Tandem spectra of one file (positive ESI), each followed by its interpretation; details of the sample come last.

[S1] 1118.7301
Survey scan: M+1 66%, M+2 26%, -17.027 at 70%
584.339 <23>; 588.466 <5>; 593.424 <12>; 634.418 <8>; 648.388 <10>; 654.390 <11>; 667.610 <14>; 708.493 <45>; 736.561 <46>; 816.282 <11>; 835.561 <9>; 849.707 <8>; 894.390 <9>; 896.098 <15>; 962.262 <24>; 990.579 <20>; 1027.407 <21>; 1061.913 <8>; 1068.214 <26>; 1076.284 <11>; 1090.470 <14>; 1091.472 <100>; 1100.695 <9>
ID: Best ion formula, uncertain: C60H96N9O11+. This ion alone may not settle the call. Much of the strong signal is not assigned to this ion. Retention 2699 s. Collision energy 35.

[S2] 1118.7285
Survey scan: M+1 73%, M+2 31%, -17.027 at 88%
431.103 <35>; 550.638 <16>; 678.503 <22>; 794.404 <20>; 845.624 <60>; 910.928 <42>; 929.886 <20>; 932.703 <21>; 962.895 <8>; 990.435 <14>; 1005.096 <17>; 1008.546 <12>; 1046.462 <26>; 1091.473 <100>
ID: Best ion formula, uncertain: C60H96N9O11+. This ion alone may not settle the call. Much of the strong signal is not assigned to this ion. Retention 2701 s. Collision energy 35.

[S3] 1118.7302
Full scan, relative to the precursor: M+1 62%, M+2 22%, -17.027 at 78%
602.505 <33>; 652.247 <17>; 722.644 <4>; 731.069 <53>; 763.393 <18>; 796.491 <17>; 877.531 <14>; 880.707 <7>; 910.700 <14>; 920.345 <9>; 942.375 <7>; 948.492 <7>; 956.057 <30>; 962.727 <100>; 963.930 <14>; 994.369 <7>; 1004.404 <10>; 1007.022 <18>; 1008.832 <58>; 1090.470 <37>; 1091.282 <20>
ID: Best ion formula, uncertain: C60H96N9O11+. This ion alone may not settle the call. Much of the strong signal is not assigned to this ion. Retention 2703 s. Collision energy 35.

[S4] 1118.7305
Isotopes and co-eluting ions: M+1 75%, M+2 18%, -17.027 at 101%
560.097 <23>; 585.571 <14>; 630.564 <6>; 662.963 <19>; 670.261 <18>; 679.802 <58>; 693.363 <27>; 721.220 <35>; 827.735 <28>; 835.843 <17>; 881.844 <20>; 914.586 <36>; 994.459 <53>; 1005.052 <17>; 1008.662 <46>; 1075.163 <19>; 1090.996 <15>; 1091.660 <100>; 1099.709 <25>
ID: Best ion formula, uncertain: C60H96N9O11+. This ion alone may not settle the call. Much of the strong signal is not assigned to this ion. Retention 2705 s. Collision energy 35.

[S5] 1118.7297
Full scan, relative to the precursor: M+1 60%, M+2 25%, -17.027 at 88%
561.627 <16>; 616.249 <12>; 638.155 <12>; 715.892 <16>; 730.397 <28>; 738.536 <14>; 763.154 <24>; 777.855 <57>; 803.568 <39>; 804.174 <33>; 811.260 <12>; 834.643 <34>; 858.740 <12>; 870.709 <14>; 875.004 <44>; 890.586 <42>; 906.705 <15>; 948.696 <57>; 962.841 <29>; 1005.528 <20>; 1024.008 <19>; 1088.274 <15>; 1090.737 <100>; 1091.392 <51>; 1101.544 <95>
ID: Best ion formula, uncertain: C60H96N9O11+. This ion alone may not settle the call. Much of the strong signal is not assigned to this ion. Retention 2707 s. Collision energy 35.

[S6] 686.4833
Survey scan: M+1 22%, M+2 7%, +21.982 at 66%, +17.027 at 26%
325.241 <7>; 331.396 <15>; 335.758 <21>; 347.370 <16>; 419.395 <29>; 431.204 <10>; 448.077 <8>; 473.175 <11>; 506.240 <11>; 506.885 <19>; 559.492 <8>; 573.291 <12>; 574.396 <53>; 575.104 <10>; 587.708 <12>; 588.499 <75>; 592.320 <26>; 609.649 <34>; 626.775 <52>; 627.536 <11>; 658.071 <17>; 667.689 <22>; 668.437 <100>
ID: Best ion formula, uncertain: C38H70O8P+. What was isolated is the M+1 isotope of that ion. Retention 2707 s. Collision energy 35.

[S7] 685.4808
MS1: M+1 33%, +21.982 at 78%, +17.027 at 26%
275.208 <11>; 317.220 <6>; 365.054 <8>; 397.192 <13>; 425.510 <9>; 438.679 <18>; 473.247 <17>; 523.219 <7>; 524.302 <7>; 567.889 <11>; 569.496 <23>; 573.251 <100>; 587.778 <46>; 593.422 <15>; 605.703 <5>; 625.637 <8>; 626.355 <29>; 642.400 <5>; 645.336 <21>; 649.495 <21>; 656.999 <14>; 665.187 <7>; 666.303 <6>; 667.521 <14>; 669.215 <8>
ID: Best ion formula, uncertain: C38H70O8P+. This scan alone may not settle the call. Much of the strong signal is not assigned to this ion. Retention 2708 s. Collision energy 35.

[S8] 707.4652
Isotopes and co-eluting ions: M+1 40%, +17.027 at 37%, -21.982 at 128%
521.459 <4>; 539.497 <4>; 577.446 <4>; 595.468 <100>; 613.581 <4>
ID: A weak lead: PA 35:3, C38H69O8P, [M+Na]+. This ion alone may not settle the call. (p = 0.57). Retention 2709 s. Collision energy 35.

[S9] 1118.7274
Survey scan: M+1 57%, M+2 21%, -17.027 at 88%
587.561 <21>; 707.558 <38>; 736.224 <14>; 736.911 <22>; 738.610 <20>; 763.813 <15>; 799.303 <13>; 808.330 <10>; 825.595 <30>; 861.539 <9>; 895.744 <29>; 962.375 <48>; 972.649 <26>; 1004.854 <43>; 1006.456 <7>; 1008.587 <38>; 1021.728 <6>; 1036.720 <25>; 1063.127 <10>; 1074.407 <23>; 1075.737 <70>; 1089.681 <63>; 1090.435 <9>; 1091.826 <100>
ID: Best ion formula, uncertain: C60H96N9O11+. This ion alone may not settle the call. Much of the strong signal is not assigned to this ion. Retention 2709 s. Collision energy 35.

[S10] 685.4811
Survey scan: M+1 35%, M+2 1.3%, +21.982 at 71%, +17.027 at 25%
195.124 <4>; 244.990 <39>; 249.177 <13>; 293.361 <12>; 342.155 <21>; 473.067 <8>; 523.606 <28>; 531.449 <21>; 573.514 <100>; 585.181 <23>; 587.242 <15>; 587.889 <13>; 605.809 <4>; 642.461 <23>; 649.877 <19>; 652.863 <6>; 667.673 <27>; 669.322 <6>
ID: Best ion formula, uncertain: C38H70O8P+. This scan alone may not settle the call. Retention 2710 s. Collision energy 35.

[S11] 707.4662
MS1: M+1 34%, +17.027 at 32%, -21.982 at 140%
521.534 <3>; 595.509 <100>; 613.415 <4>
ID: Best ion formula, uncertain: C38H69NaO8P+. This ion alone may not settle the call. Much of the strong signal is not assigned to this ion. Retention 2711 s. Collision energy 35.

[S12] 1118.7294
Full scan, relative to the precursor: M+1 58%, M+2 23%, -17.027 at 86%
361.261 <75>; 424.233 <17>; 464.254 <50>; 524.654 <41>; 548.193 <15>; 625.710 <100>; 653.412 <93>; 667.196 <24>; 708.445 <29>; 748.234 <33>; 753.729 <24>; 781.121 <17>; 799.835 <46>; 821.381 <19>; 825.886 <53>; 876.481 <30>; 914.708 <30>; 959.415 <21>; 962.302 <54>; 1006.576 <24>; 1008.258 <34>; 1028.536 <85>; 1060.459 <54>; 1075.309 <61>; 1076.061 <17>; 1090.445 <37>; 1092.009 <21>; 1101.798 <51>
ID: Best ion formula, uncertain: C60H96N9O11+. This ion alone may not settle the call. Much of the strong signal is not assigned to this ion. Retention 2711 s. Collision energy 35.

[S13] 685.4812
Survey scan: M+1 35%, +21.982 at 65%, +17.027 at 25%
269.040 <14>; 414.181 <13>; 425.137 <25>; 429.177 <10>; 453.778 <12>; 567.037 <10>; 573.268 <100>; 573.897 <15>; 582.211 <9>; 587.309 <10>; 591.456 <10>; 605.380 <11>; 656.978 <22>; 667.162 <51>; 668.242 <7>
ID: Best ion formula, uncertain: C38H70O8P+. This scan alone may not settle the call. Much of the strong signal is not assigned to this ion. Retention 2712 s. Collision energy 35.

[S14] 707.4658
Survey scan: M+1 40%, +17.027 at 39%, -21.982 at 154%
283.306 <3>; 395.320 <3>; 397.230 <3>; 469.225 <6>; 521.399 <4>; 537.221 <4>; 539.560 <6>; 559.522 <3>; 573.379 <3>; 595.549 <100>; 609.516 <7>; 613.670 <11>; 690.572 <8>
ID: Best ion formula, uncertain: C38H69NaO8P+. This ion alone may not settle the call. Much of the strong signal is not assigned to this ion. Retention 2713 s. Collision energy 35.

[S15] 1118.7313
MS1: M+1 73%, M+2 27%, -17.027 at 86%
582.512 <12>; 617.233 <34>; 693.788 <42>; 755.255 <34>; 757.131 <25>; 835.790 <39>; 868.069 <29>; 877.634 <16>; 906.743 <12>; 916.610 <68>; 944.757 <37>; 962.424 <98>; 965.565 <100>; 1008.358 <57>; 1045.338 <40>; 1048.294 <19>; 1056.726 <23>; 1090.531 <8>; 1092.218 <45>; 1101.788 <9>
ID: Best ion formula, uncertain: C60H96N9O11+. This ion alone may not settle the call. Much of the strong signal is not assigned to this ion. Retention 2713 s. Collision energy 35.

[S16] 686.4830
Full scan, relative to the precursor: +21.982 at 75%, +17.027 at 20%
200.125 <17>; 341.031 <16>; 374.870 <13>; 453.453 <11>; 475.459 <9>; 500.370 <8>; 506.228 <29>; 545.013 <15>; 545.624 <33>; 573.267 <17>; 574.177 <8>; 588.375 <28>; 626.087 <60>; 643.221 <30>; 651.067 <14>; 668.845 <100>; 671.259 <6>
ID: Best ion formula, uncertain: C38H70O8P+. What was isolated is the M+1 isotope of that ion. Retention 2714 s. Collision energy 35.

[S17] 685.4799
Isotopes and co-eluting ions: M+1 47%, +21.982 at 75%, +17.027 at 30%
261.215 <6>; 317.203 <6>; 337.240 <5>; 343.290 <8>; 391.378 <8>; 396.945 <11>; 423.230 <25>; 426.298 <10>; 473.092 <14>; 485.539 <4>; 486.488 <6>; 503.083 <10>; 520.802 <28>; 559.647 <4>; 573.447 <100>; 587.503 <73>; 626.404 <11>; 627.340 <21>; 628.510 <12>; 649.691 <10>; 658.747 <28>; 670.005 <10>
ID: Best ion formula, uncertain: C38H70O8P+. This scan alone may not settle the call. (p = 0.73). Retention 2714 s. Collision energy 35.
Fragment ions: 337.240 C20H33O4+; 587.503 C38H67O4+ loss of H3PO4

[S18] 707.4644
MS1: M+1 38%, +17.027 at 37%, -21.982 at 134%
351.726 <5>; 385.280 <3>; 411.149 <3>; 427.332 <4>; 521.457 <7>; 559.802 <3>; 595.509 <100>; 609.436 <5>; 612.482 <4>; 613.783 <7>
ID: Best ion formula, uncertain: C38H69NaO8P+. This ion alone may not settle the call. Much of the strong signal is not assigned to this ion. Retention 2715 s. Collision energy 35.

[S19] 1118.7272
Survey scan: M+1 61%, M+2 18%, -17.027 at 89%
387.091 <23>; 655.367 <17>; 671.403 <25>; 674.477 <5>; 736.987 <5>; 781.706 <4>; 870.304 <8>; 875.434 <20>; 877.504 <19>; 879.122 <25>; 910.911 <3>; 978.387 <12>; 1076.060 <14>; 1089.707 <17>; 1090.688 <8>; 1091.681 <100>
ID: Best ion formula, uncertain: C60H96N9O11+. This ion alone may not settle the call. Much of the strong signal is not assigned to this ion. Retention 2715 s. Collision energy 35.

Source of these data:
Organism listed for the study: Brassica oleracea var. capitata
Acquired on: LTQ-FT (Thermo Fisher Scientific)
Sample: tissue: leaf; cultivar: Hatukoi; organism: Brassica oleracea var. capitata
Title: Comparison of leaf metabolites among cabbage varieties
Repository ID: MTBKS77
